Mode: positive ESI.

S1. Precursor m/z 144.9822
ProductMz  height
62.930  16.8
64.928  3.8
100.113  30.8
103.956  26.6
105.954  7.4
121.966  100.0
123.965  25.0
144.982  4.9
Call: Reads as inorganic or metal-containing ion. It comes off at 7.1 min.

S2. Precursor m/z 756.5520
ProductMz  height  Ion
86.097  26.0  C5H12N+
88.067  5.9
119.080  6.0
146.982  30.2
165.938  6.8
184.073  100.0  C5H15NO4P+
204.807  6.9
210.893  8.2
270.187  8.3  C18H24NO+
292.167  7.1  C13H27NO4P+
292.872  6.5
313.079  6.8
313.964  7.7
335.054  6.7
348.683  7.0
356.209  6.3
358.235  7.5  C15H37NO6P+
425.168  7.4
465.323  7.4
642.651  7.5
684.444  7.4
Call: Probably PC 34:3, C42H78NO8P, as [M+H]+. It comes off at 7.2 min.

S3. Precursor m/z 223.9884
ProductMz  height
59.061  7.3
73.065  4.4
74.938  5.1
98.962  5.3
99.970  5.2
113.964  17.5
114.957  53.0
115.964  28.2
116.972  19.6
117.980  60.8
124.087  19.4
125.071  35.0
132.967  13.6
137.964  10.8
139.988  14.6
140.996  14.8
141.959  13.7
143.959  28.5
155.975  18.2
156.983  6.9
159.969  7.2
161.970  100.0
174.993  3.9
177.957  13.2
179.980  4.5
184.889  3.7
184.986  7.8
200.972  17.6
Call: Reads as inorganic or metal-containing ion. It comes off at 7.2 min.

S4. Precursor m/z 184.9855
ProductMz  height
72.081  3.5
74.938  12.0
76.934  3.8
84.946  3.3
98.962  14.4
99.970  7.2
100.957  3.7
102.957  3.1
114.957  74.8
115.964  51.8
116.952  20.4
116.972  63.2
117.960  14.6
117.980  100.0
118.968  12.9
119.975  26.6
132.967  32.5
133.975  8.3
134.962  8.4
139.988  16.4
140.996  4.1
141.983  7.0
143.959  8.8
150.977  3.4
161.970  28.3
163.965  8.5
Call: Reads as inorganic or metal-containing ion. A better scan would help confirm this. It comes off at 7.2 min.

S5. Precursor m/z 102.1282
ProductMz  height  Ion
57.071  0.8  C4H9+ loss of C2H7N
58.066  4.1  C3H8N+ loss of C3H8
59.061  12.7
60.045  1.2
60.065  1.3
72.081  2.0  C4H10N+ loss of C2H6
74.097  14.2  C4H12N+ loss of C2H4
75.100  0.5
102.128  100.0  C6H16N+ precursor
Call: [M+H]+ of C6H15N, probably Triethylamine, CCN(CC)CC. It comes off at 7.2 min.
Possible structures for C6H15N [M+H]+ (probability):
Triethylamine, CCN(CC)CC, p=0.80
none of these, p=0.20

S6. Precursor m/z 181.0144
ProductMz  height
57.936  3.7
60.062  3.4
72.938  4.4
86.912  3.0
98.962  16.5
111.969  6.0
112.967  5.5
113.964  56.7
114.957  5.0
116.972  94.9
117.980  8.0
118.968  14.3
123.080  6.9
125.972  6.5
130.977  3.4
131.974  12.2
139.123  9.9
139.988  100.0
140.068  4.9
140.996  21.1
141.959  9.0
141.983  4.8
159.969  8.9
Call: Reads as inorganic or metal-containing ion. It comes off at 7.3 min.

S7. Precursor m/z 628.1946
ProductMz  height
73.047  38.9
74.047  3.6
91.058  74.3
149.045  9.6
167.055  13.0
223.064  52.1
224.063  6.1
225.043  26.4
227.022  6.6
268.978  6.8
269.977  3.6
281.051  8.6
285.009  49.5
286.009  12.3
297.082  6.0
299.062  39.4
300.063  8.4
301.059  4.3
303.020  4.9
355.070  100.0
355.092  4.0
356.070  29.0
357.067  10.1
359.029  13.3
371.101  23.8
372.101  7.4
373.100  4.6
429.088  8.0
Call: Reads as siloxane background ion. It comes off at 7.3 min.

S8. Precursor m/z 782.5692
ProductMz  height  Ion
60.082  4.2  C3H10N+
63.095  3.3
86.097  21.5  C5H12N+
97.063  4.0  C4H10NaO+
106.056  4.1
119.118  4.6
125.000  8.0
146.982  11.9  C2H5NaO4P+
177.041  4.2
179.106  4.6  C11H15O2+
184.073  100.0
185.077  6.1
186.971  4.0
235.053  3.9
281.844  4.7
301.074  4.0
378.795  4.7
628.225  5.1
Call: Tentative composition C42H82NNaO8P+. A better scan would help confirm this. It comes off at 7.3 min.

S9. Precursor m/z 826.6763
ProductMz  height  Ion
91.887  3.9
95.086  5.1  C7H11+
252.269  13.4  C17H34N+
264.268  100.0  C18H34N+
265.272  20.8
282.280  6.3  C18H36NO+
710.309  3.2
720.240  3.7
Call: Ion C48H92NO9+, likely [M+H]+ of C48H91NO9; structure open. A better scan would help confirm this. It comes off at 7.5 min.

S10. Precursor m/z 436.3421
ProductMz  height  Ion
57.071  14.9  C4H9+
64.889  4.2
71.086  16.9  C5H11+
89.903  3.6
149.023  100.0  C8H5O3+
150.027  11.2
167.034  10.0  C8H7O4+
191.960  4.3
212.988  4.5
Call: Ion C26H46NO4+, likely [M+NH4]+ of C26H42O4; structure open. Class: Benzene and substituted derivatives. It comes off at 7.5 min.
Possible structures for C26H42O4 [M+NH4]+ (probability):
Dinonyl phthalate, CCCCCCCCCOC(=O)c1ccccc1C(=O)OCCCCCCCCC, p=0.11
Octyl decyl phthalate, CCCCCCCCCCOC(=O)c1ccccc1C(=O)OCCCCCCCC, p=0.05
1-O-heptyl 2-O-undecyl benzene-1,2-dicarboxylate, CCCCCCCCCCCOC(=O)c1ccccc1C(=O)OCCCCCCC, p=0.04
bis(2-ethylheptyl) benzene-1,2-dicarboxylate, CCCCCC(CC)COC(=O)c1ccccc1C(=O)OCC(CC)CCCCC, p=0.03
none of these, p=0.77

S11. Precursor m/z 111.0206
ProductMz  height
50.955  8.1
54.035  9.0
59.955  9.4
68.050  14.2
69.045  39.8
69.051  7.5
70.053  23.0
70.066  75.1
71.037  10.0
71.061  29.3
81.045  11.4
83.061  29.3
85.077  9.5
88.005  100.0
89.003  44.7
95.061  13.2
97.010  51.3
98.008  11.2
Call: No confident match or formula. It comes off at 7.5 min.

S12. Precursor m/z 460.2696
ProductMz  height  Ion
53.031  5.4
62.073  5.1
66.027  6.3
69.034  6.5  C4H5O+
119.086  100.0  C9H11+
120.089  10.9
135.081  19.8  C9H11O+
208.954  6.0
235.051  7.3
280.342  6.5
291.114  10.7
305.022  6.5
347.177  10.2
348.181  9.5  C19H26NO5+
388.342  6.7
Call: Tentative composition C26H38NO6+. A better scan would help confirm this. It comes off at 7.5 min.

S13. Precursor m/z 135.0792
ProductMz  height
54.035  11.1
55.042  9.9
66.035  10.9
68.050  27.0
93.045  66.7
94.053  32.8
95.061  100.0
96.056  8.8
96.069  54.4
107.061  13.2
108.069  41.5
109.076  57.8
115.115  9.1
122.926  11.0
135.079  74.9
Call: Losses from the precursor: HCN to 108.069. It comes off at 7.6 min.

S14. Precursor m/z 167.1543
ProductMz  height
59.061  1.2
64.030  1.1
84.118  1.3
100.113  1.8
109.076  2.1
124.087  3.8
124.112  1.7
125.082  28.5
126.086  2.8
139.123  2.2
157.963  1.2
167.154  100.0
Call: No confident match or formula. It comes off at 7.6 min.

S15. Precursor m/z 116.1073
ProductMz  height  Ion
55.055  9.5  C4H7+ loss of C2H7NO
56.050  5.3  C3H6N+ loss of C3H8O
58.066  8.8  C3H8N+ loss of C3H6O
60.045  5.0  C2H6NO+ loss of C4H8
61.077  4.6
70.066  17.5  C4H8N+ loss of C2H6O
71.061  5.6
72.081  58.7  C4H10N+ loss of C2H4O
73.043  4.5
73.077  5.0
74.097  45.2  C4H12N+ loss of C2H2O
81.071  13.8  C6H9+ loss of H2O + NH3
84.925  4.6
98.097  88.0  C6H12N+ loss of H2O
99.100  7.3
100.113  100.0
116.107  34.2  C6H14NO+ precursor
Call: Ion formula C6H14NO+; adduct and structure open. It comes off at 7.6 min.

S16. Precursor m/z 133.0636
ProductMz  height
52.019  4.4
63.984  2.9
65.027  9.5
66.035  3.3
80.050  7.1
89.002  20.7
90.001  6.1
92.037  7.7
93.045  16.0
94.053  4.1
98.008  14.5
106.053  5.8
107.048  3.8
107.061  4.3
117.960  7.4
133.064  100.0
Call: Losses from the precursor: HCN to 106.053. It comes off at 7.6 min.

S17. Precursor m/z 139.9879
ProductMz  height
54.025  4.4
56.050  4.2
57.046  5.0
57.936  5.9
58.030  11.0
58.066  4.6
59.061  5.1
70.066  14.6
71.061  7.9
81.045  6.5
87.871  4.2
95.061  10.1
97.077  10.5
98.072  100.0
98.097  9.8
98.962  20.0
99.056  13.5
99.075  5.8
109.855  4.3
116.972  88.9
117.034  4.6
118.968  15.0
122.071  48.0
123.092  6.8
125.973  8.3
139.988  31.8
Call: Reads as inorganic or metal-containing ion. A better scan would help confirm this. It comes off at 7.6 min.

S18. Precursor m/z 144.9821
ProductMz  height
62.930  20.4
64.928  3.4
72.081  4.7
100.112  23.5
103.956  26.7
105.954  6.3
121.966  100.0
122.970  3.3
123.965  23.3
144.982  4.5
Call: Reads as inorganic or metal-containing ion. It comes off at 7.7 min.

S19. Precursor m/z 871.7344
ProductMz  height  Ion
63.081  4.5
67.055  6.4  C5H7+
95.086  6.2  C7H11+
117.872  4.9
120.033  6.0
125.833  5.3
137.913  4.7
180.785  5.3
202.943  4.8
252.268  15.1
262.253  12.0  C18H32N+
263.903  5.3
264.268  100.0  C18H34N+
265.272  15.2
282.279  6.2  C18H36NO+
358.286  5.8
458.088  6.0
558.875  7.0
748.435  6.5
Call: Tentatively the lipid HexCer 44:2;O3 (C50H95NO9, [M+NH4]+). A better scan would help confirm this. It comes off at 7.7 min.

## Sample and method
MS platform: Q Exactive
Study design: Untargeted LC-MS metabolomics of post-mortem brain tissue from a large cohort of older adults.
Run details: run type: blank
Study: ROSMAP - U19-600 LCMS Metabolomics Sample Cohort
Tags: brain
